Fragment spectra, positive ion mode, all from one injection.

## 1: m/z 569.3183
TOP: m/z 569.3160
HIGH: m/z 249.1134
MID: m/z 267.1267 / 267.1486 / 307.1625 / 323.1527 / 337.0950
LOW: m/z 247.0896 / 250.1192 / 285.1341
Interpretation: Best ion formula, uncertain: C24H50NaO13+. This ion alone may not settle the call. RT = 2.9 min

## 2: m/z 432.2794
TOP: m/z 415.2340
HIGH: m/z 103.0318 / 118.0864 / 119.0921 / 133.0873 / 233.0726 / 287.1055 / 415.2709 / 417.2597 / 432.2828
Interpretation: Composition C18H42NO10+; not identified further. This scan alone may not settle the call. Some main peaks are unassigned, so the spectrum may be mixed. RT = 2.6 min

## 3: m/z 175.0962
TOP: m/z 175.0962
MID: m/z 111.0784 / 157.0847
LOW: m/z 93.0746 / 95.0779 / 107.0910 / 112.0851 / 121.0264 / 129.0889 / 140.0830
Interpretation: Composition C8H15O4+; not identified further. This scan alone may not settle the call. RT = 2.6 min

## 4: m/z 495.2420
TOP: m/z 145.0493 [C6H9O4+] / 153.1283 [C10H17O+] / 267.1581 [C15H23O4+]
HIGH: m/z 151.0394 [C8H7O3+] / 154.1316 / 163.0617 [C6H11O5+] / 267.1214 [C14H19O5+] / 325.1103 [C12H21O10+] / 337.1053 / 361.0655
Interpretation: Best ion formula, uncertain: C22H39O12+. RT = 2.8 min

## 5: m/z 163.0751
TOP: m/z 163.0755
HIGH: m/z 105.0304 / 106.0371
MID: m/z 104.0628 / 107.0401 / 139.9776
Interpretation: Composition C10H11O2+; not identified further. This scan alone may not settle the call. RT = 2.7 min

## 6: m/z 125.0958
TOP: m/z 125.0976 [C8H13O+ (precursor)]
HIGH: m/z 97.0999 [C7H13+ (loss of CO)]
MID: m/z 84.9551 / 94.0902 / 102.9674
Interpretation: C8H13O+; most likely C8H12O as [M+H]+. No structure assigned. RT = 2.7 min

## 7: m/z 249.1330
TOP: m/z 213.1119 [C11H17O4+ (loss of 2 H2O)] / 231.1214 [C11H19O5+ (loss of H2O)]
HIGH: m/z 175.0966 [C8H15O4+ (loss of C3H6O2)] / 214.1199 / 232.1306
MID: m/z 93.0698 [C7H9+] / 157.0831 / 159.0870 / 167.0965 / 231.0035
Interpretation: A weak lead: MG 8:1;O2, C11H20O6, [M+H]+. RT = 2.6 min

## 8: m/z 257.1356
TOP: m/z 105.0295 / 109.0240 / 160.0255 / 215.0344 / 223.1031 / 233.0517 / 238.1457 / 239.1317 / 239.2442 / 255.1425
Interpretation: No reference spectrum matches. Formula: undetermined. RT = 2.7 min

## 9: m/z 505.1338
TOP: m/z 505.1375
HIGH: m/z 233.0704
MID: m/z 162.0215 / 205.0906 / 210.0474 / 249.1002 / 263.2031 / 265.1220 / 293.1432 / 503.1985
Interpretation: Best ion formula, uncertain: C22H26NaO12+. This ion alone may not settle the call. RT = 2.9 min

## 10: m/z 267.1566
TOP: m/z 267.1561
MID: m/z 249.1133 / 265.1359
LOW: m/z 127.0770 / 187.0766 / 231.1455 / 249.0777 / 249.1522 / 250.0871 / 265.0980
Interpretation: Composition C13H24NaO4+; not identified further. This scan alone may not settle the call. RT = 2.8 min

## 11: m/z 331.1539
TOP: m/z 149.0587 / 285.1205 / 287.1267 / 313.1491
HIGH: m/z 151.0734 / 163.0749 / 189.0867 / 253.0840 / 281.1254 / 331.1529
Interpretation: Best ion formula, uncertain: C19H23O5+. Some main peaks are unassigned, so the spectrum may be mixed. RT = 2.9 min

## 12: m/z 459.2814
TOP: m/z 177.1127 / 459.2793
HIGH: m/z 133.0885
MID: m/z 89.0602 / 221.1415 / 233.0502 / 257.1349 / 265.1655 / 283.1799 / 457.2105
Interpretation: [M+H]+ of C20H42O11, probably decaethylene glycol, OCCOCCOCCOCCOCCOCCOCCOCCOCCOCCO. RT = 2.7 min

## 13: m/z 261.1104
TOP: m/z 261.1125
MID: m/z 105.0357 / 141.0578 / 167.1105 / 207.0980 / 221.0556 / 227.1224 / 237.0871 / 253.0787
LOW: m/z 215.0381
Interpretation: Best ion formula, uncertain: C13H18NaO4+. This ion alone may not settle the call. RT = 2.6 min

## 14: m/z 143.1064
TOP: m/z 97.1016 [C7H13+ (loss of CH2O2)] / 125.0968 [C8H13O+ (loss of H2O)] / 143.1053 [C8H15O2+ (precursor)]
MID: m/z 81.0672 / 83.0878 / 98.0883 / 107.0667 / 107.0858 [C8H11+ (loss of 2 H2O)] / 122.0236 / 126.1002
Interpretation: C8H15O2+; most likely C8H14O2 as [M+H]+. No structure assigned. This scan alone may not settle the call. RT = 2.7 min.
Chance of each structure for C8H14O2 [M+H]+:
CCCC1CCCC(=O)O1, p=22%
gamma-Octanolactone, CCCCC1CCC(=O)O1, p=8%
3-propyloxan-2-one, CCCC1CCCOC1=O, p=7%
other, p=63%

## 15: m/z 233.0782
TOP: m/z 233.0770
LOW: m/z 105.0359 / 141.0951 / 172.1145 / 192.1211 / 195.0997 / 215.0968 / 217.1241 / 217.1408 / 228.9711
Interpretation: Best ion formula, uncertain: C11H14NaO4+. This scan alone may not settle the call. RT = 2.6 min

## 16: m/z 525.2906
TOP: m/z 525.2883 [C22H46NaO12+ (precursor)]
MID: m/z 267.1584 / 268.0826 / 281.1339 / 283.1536
LOW: m/z 179.1055 / 181.0502 [C9H9O4+] / 282.1399 / 283.1226 / 337.1101 [C11H22NaO10+]
Interpretation: Best ion formula, uncertain: C22H46NaO12+. This ion alone may not settle the call. RT = 2.8 min

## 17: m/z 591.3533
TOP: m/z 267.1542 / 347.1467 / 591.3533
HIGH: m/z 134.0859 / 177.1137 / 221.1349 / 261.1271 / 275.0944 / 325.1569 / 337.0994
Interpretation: Composition C26H55O14+; not identified further. This scan alone may not settle the call. RT = 3.0 min

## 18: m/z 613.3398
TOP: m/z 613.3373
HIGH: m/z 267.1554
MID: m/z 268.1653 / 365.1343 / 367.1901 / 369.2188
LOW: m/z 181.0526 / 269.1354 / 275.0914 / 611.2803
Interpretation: [M+Na]+ of C26H54O14, probably HO-PEG13-OH, OCCOCCOCCOCCOCCOCCOCCOCCOCCOCCOCCOCCOCCO. Class: Organooxygen compounds. This ion alone may not settle the call. RT = 3.0 min

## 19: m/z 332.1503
TOP: m/z 149.0593 [C9H9O2+]
HIGH: m/z 253.0813
MID: m/z 150.0495 / 161.0635 / 183.0340 / 209.1111 / 295.1936 / 313.1016 / 313.1400 / 313.1716
Interpretation: Best ion formula, uncertain: C18H22NO5+. RT = 2.9 min

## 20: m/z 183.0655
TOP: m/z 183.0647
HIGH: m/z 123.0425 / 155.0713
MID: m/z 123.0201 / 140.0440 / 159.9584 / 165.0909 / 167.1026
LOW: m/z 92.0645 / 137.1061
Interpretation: C9H11O4+; most likely C9H10O4 as [M+H]+. No structure assigned. RT = 2.6 min

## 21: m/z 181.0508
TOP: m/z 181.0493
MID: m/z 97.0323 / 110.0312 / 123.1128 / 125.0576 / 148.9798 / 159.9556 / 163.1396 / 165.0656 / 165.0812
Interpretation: Best ion formula, uncertain: C9H9O4+. This scan alone may not settle the call. RT = 2.9 min

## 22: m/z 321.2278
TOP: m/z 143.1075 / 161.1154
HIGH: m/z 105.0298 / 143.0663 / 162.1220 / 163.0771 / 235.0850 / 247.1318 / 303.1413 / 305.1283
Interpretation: Composition C16H33O6+; not identified further. This scan alone may not settle the call. Some main peaks are unassigned, so the spectrum may be mixed. RT = 2.7 min

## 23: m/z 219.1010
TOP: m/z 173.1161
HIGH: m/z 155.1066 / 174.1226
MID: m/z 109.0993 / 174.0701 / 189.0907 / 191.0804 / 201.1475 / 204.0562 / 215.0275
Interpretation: Best ion formula, uncertain: C13H15O3+. This scan alone may not settle the call. Some main peaks are unassigned, so the spectrum may be mixed. RT = 2.8 min

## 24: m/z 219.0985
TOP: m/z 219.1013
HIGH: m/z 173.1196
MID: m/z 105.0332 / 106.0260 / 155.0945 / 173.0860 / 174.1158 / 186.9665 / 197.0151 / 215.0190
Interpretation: Best ion formula, uncertain: C13H15O3+. This scan alone may not settle the call. Some main peaks are unassigned, so the spectrum may be mixed. RT = 2.8 min

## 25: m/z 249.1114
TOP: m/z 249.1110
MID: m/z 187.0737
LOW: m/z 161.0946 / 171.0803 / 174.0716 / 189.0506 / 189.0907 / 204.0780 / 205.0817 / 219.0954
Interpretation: Best ion formula, uncertain: C14H17O4+. RT = 2.8 min

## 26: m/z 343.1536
TOP: m/z 163.0755 [C10H11O2+]
HIGH: m/z 105.0352 [C7H5O+]
MID: m/z 164.0698 / 181.0179 / 181.0426 / 183.0676 / 199.0704 / 316.1866 / 341.1701 / 341.2056
Interpretation: Tentatively Di(propylene glycol) dibenzoate, CC(COCC(C)OC(=O)c1ccccc1)OC(=O)c1ccccc1 (C20H22O5, [M+H]+). RT = 2.7 min.
Chance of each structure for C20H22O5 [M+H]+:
Di(propylene glycol) dibenzoate, CC(COCC(C)OC(=O)c1ccccc1)OC(=O)c1ccccc1, p=54%
2-(2-benzoyloxypropoxy)propyl benzoate, CC(COC(=O)c1ccccc1)OCC(C)OC(=O)c1ccccc1, p=9%
3-(3-benzoyloxypropoxy)propyl benzoate, O=C(OCCCOCCCOC(=O)c1ccccc1)c1ccccc1, p=6%
other, p=31%

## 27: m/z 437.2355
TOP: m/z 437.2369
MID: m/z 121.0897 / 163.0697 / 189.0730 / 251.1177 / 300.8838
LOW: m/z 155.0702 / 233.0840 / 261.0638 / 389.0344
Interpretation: Composition C18H38NaO10+; not identified further. This ion alone may not settle the call. RT = 2.6 min

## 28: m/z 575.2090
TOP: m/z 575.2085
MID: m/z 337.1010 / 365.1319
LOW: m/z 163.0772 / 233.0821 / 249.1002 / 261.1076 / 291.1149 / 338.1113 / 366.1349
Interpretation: Best ion formula, uncertain: C27H36NaO12+. This scan alone may not settle the call. RT = 2.8 min

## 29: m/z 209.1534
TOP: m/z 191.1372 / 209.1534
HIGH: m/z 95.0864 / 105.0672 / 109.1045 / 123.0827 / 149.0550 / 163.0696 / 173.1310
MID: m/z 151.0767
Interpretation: Composition C13H21O2+; not identified further. This scan alone may not settle the call. Some main peaks are unassigned, so the spectrum may be mixed. RT = 3.0 min

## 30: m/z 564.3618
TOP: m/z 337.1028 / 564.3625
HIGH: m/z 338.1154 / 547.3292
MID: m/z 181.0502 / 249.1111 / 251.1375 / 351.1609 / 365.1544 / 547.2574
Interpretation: Best ion formula, uncertain: C24H54NO13+. This scan alone may not settle the call. RT = 2.9 min

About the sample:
Species: Homo sapiens
Mass spectrometer: maXis
Study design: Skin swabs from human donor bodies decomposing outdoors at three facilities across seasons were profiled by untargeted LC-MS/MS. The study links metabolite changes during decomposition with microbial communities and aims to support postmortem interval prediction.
Material: skin swab
Treatment: decomposition of donor body outdoors
Clinical group: deceased
Method: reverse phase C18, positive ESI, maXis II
Extract: 80% methanol
Dataset: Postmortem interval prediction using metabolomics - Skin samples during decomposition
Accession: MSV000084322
